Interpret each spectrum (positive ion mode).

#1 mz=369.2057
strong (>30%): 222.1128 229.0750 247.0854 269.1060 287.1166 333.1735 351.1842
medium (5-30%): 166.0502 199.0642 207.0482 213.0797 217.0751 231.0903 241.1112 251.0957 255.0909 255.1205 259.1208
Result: Unassigned. RT = 9.9 min

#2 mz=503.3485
strong (>30%): 144.0810 [C10H10N+]
medium (5-30%): 109.1013 [C8H13+] 132.0810 [C9H10N+] 173.1180 [C9H17O3+] 186.0915 [C12H12NO+] 203.1181 [C12H15N2O+] 389.2441 [C22H33N2O4+] 503.3486 [C29H47N2O5+ precursor]
weak (<5%): 72.0448 [C3H6NO+] 139.1119 145.0612 147.0442 155.1068 156.0812 156.1386 187.1331 [C10H19O3+] 360.2750
Result: Best ion formula, uncertain: C29H47N2O5+. RT = 9.6 min

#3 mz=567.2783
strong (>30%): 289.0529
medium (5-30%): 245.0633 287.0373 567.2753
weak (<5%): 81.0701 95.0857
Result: Tentative formulas, best first: C27H44NaO11+ 0.58. If right, neutral C27H44O11, [M+Na]+. If C27H44NaO11+: main product ions: 289.0529 C9H14NaO9+, 287.0373 C9H12NaO9+, 245.0633 C8H14NaO7+, 95.0857 C7H11+, 81.0701 C6H9+. RT = 12.9 min

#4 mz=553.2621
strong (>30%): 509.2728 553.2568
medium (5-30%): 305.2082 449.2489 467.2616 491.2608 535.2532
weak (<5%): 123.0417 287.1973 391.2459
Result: Losses from the precursor: H2O to 535.2532, CO2 to 509.2728, C3H2O3 to 467.2616. RT = 10.7 min

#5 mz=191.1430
strong (>30%): 191.1432 [C13H19O+ precursor]
medium (5-30%): 81.0701 [C6H9+] 93.0700 [C7H9+ (loss of C6H10O)] 95.0492 [C6H7O+ (loss of C7H12)] 95.0856 [C7H11+ (loss of C6H8O)] 97.0650 [C6H9O+ (loss of C7H10)] 105.0699 [C8H9+ (loss of C5H10O)] 107.0856 [C8H11+ (loss of C5H8O)] 109.0649 [C7H9O+ (loss of C6H10)] 121.1012 [C9H13+ (loss of C4H6O)] 131.0857 [C10H11+ (loss of C3H8O)] 133.1013 [C10H13+ (loss of C3H6O)] 135.0805 [C9H11O+ (loss of C4H8)] 145.1012 [C11H13+ (loss of C2H6O)] 146.0888 149.0964 [C10H13O+ (loss of C3H6)] 173.1326 [C13H17+ (loss of H2O)]
weak (<5%): 121.0650 [C8H9O+ (loss of C5H10)]
Result: C13H19O+; most likely C13H18O as [M+H]+. No structure assigned. RT = 10.3 min

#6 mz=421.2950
strong (>30%): 135.0805 [C9H11O+] 137.0598 [C8H9O2+] 161.0599 [C10H9O2+] 291.1014 421.2961 [C25H41O5+ precursor]
medium (5-30%): 81.0702 [C6H9+] 105.0698 [C8H9+] 109.0649 [C7H9O+] 177.1277 [C12H17O+] 199.0756 [C13H11O2+] 231.0806 248.0831 259.0754 260.0831 263.1070 323.1280 329.2473 [C22H33O2+ (loss of C3H8O3)] 347.2589 [C22H35O3+ (loss of C3H6O2)]
Result: Best ion formula, uncertain: C25H41O5+. RT = 12.8 min

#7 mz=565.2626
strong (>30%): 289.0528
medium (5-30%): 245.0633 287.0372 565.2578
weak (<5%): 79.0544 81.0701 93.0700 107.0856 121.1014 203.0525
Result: Tentative formulas, best first: C27H42NaO11+ 0.59. If right, neutral C27H42O11, [M+Na]+. If C27H42NaO11+: fragment formulas: 289.0528 C9H14NaO9+, 287.0372 C9H12NaO9+, 245.0633 C8H14NaO7+, 93.0700 C7H9+. RT = 12.2 min

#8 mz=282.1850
strong (>30%): 120.0809 [C8H10N+] 282.1852 [C19H24NO+ precursor]
medium (5-30%): 103.0543 [C8H7+] 154.0653 [C11H8N+] 155.0732 [C11H9N+•] 157.0651 [C11H9O+] 168.0810 [C12H10N+] 170.0969 [C12H12N+] 172.0758 [C11H10NO+] 182.0601 [C12H8NO+] 182.0966 [C13H12N+] 190.0863 196.0759 [C13H10NO+ (loss of C6H14)] 200.0708 218.0816 236.0920 246.0762 254.1904 [C18H24N+ (loss of CO)]
Result: Best ion formula, uncertain: C19H24NO+. RT = 10.5 min

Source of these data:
Source: Solanum lycopersicum
Instrument: Q Exactive
Method: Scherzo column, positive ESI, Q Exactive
Material: Endocarp
Extract: methanol-water (1:1)
Data set: Tomato Endophyte Positive Mode
